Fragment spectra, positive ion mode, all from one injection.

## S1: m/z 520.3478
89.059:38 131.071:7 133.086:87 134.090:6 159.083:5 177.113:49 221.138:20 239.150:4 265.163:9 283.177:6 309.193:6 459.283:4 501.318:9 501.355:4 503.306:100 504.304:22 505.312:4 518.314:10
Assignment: Formula candidates: C26H50NO9+ (74% of fragment height). Small ions: 89.059 C4H9O2+. Possible markers: 89.059 (polyethylene glycol unit). Retention 0.5 min.

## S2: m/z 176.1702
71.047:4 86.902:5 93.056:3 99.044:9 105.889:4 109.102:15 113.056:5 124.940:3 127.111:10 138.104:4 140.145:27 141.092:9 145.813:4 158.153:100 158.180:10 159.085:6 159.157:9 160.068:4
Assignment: Unassigned. Retention 0.5 min.

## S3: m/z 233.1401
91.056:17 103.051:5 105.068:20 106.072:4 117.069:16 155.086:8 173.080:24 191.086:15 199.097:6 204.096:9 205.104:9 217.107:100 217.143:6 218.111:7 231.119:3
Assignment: Formula candidates: C12H17N4O+ (57% of fragment height); C11H21O5+ (52% of fragment height). If C12H17N4O+: main product ions: 217.107 C11H13N4O+, 199.097 C11H11N4+, 173.080 C9H9N4+, 117.069 C9H9+, 105.068 C8H9+, 91.056 C7H7+. Retention 0.6 min.

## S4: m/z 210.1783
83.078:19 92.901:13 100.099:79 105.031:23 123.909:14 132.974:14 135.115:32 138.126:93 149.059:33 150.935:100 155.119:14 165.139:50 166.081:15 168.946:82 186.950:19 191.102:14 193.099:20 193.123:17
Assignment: Unknown. Retention 1.3 min.

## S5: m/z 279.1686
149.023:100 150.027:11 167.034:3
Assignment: Formula candidates: C15H23N2O3+ (74% of fragment height). Retention 4.7 min.

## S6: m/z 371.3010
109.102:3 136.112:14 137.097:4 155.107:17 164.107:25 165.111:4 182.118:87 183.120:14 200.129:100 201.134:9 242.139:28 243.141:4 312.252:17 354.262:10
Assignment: Formula candidates: C19H39N4O3+ (87% of fragment height). Retention 6.7 min.

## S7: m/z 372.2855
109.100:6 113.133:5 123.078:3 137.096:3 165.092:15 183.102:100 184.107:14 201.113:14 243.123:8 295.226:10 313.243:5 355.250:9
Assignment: Formula candidates: C19H38N3O4+ (90% of fragment height). Small ions: 113.133 C8H17+. Retention 7.2 min.

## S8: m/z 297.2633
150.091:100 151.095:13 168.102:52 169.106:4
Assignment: Formula candidates: C16H33N4O+ (82% of fragment height). Retention 7.3 min.

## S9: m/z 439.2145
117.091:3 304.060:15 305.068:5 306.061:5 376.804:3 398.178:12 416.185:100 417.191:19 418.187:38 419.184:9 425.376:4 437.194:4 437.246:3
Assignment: Ion formula probably C24H32NaO6+. This ion alone may not settle the call. Retention 8.3 min.

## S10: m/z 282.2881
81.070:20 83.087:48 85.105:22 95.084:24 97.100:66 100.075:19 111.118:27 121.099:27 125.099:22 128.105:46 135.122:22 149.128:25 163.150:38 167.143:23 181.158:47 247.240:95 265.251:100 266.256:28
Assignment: Small ions: 111.118 C8H15+, 97.100 C7H13+. Retention 8.4 min.

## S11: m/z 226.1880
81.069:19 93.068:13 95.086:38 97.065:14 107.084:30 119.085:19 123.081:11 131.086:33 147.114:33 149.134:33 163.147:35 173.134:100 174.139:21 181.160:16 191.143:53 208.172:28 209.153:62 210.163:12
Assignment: No annotation. Retention 9.9 min.

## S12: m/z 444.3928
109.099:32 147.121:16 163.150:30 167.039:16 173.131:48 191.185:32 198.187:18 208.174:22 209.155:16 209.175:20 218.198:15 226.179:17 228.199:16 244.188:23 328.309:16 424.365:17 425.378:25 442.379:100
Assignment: Formula candidates: C28H50N3O+ (52% of fragment height). Retention 9.9 min.

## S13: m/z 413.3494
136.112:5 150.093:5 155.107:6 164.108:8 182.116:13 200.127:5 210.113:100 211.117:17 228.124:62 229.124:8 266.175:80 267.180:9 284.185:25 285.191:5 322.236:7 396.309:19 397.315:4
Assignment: Formula candidates: C22H45N4O3+ (75% of fragment height). Retention 10.0 min.

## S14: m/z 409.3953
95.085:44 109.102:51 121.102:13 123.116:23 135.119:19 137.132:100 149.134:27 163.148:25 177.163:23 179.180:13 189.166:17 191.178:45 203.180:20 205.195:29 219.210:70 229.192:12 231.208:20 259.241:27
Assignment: Small ions: 109.102 C8H13+. Retention 10.4 min.

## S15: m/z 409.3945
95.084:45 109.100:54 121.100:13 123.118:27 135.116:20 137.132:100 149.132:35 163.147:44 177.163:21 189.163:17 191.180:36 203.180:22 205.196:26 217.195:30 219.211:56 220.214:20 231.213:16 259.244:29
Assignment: Small ions: 123.118 C9H15+. Retention 11.0 min.

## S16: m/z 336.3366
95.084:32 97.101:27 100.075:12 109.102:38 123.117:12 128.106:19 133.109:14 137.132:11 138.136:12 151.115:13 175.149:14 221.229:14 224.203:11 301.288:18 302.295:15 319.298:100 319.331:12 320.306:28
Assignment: Formula candidates: C21H42N3+ (49% of fragment height). Small ions: 123.117 C9H15+, 109.102 C8H13+, 97.101 C7H13+. Retention 11.3 min.

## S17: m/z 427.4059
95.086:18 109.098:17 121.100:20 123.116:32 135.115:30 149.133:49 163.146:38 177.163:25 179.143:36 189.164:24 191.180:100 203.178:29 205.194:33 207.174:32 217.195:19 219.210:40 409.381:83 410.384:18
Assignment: Small ions: 95.086 C7H11+. Retention 11.3 min.

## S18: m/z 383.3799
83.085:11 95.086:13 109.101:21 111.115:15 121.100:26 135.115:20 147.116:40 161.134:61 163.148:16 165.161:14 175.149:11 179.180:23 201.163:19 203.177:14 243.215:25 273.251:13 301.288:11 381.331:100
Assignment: Small ions: 111.115 C8H15+, 83.085 C6H11+. Retention 11.6 min.

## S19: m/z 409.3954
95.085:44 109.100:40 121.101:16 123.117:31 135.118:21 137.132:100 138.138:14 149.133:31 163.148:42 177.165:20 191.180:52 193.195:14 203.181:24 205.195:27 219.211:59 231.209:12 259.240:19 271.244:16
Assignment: Small ions: 135.118 C10H15+, 123.117 C9H15+. Retention 11.7 min.

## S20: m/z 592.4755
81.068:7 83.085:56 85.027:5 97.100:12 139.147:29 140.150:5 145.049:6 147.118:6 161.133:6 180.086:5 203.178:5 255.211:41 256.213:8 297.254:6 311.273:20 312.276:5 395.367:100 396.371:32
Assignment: Small ions: 139.147 C10H19+, 97.100 C7H13+, 83.085 C6H11+. Retention 11.9 min.

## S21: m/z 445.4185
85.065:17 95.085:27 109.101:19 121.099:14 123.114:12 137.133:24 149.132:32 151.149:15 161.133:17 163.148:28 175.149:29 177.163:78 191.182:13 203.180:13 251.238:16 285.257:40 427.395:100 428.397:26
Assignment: Small ions: 151.149 C11H19+, 137.133 C10H17+. Retention 12.0 min.

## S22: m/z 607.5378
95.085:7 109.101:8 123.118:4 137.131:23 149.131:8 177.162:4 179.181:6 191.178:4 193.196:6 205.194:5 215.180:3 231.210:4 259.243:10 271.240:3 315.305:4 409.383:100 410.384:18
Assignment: Formula candidates: C42H71O2+ (88% of fragment height). Retention 12.1 min.

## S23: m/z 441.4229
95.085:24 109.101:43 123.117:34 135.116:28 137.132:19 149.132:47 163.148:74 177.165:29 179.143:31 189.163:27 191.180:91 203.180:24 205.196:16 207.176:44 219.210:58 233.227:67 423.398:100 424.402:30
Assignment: Not annotated. Retention 12.2 min.

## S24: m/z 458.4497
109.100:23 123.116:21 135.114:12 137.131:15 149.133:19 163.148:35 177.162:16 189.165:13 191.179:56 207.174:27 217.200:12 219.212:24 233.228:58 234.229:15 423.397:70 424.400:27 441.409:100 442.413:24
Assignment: Unassigned. Retention 12.2 min.

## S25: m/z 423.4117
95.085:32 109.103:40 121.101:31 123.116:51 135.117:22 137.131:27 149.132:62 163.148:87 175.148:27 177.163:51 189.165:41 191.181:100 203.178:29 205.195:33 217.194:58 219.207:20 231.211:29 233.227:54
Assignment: Small ions: 109.103 C8H13+. Retention 12.2 min.

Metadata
Species: Euphorbia globosa
Instrument: Maxis II q-TOF
Preparation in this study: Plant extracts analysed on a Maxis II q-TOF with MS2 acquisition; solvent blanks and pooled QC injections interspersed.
Dataset: Various plant parts
Repository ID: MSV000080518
